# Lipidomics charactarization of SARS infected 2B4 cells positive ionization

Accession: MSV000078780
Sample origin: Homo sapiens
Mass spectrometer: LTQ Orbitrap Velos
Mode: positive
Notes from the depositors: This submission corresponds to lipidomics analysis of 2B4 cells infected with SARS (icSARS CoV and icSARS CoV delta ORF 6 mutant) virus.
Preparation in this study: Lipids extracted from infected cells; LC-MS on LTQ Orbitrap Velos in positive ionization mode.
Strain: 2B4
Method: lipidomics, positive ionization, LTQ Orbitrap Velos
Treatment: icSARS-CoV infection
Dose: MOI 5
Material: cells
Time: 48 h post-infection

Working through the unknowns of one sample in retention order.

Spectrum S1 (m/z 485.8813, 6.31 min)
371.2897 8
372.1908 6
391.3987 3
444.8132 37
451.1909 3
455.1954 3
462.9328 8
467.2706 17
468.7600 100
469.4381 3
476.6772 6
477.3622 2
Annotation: Likely inorganic or metal-containing ion. A better scan would help confirm this. (p = 0.78)

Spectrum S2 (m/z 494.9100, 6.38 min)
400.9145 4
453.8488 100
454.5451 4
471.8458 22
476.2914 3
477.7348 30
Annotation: Likely inorganic or metal-containing ion. (p = 0.65)

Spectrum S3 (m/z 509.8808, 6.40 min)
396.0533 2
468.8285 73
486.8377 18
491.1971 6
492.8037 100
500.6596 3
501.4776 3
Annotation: Likely inorganic or metal-containing ion. (p = 0.80)

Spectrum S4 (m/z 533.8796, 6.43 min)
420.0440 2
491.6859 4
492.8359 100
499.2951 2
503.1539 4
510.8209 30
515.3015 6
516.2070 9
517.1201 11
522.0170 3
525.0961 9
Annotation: Likely inorganic or metal-containing ion. A better scan would help confirm this. (p = 0.78)

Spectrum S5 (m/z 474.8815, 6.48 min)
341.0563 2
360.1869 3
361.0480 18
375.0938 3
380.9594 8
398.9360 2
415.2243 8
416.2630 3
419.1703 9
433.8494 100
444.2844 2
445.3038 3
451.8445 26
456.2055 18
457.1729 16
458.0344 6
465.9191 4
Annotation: Likely inorganic or metal-containing ion. A better scan would help confirm this. (p = 0.78)

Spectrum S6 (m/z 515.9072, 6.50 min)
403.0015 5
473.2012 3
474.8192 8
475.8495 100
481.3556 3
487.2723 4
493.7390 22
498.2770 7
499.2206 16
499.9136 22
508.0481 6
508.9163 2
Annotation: Likely inorganic or metal-containing ion. A better scan would help confirm this. (p = 0.78)

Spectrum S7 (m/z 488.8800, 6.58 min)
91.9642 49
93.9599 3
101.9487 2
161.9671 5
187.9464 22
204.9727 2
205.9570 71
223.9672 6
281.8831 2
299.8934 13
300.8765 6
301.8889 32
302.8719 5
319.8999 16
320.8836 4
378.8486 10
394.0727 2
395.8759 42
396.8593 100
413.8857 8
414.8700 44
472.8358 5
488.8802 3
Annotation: Likely inorganic or metal-containing ion. (p = 0.80)

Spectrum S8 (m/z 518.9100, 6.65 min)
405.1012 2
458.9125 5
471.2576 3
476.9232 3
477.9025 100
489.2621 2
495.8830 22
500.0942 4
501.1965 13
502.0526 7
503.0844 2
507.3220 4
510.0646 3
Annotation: Likely inorganic or metal-containing ion. A better scan would help confirm this. (p = 0.78)

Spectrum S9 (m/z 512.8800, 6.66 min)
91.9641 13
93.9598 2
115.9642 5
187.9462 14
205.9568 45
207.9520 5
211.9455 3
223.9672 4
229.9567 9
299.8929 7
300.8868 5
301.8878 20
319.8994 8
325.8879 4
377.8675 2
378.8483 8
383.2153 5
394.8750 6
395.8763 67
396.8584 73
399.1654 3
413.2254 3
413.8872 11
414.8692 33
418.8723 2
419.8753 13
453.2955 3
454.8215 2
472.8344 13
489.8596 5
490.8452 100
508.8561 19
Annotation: Likely inorganic or metal-containing ion. (p = 0.80)

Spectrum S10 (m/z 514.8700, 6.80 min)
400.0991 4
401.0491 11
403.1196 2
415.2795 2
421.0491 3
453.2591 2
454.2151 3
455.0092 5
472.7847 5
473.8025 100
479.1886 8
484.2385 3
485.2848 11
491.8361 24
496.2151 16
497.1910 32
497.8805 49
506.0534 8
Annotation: Likely inorganic or metal-containing ion. A better scan would help confirm this. (p = 0.78)

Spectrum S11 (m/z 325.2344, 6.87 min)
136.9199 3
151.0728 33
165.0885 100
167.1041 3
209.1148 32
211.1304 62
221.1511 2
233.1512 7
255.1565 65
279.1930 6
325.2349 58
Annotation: Candidate ion formulas, none certain: C17H34NaO4+ 0.10.

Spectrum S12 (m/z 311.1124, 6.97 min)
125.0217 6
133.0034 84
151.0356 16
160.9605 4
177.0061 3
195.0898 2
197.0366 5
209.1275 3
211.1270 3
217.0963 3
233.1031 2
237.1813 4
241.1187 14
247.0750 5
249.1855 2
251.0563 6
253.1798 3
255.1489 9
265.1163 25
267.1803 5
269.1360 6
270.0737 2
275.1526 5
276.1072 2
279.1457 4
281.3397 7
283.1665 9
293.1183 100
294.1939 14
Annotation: Best ion formula, uncertain: C16H15N4O3+. A better scan would help confirm this. Much of the strong signal is not assigned to this ion.

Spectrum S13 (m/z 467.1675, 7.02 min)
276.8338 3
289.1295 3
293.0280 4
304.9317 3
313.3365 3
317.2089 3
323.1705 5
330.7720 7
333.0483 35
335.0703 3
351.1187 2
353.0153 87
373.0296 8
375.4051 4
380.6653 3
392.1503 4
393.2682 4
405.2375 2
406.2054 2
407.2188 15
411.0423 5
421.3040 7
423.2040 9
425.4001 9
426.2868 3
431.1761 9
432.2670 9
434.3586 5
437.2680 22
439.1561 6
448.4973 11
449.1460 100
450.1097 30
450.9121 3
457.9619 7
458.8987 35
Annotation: Best ion formula, uncertain: C24H28NaO8+. A better scan would help confirm this. Much of the strong signal is not assigned to this ion.

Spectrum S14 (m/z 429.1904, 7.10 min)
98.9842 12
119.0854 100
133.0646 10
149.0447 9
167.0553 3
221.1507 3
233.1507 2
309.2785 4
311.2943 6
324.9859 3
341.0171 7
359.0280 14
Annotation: Likely metal adduct ion. (p = 0.97)

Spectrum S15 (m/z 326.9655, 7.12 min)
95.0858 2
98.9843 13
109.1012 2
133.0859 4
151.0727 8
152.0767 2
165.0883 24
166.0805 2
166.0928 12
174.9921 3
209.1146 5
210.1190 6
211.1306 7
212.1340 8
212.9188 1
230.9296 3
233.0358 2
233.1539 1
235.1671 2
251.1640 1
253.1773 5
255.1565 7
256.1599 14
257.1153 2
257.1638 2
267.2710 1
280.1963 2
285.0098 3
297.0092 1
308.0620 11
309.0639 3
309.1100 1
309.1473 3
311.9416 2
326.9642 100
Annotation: Small ions: 109.1012 C8H13+, 95.0858 C7H11+.
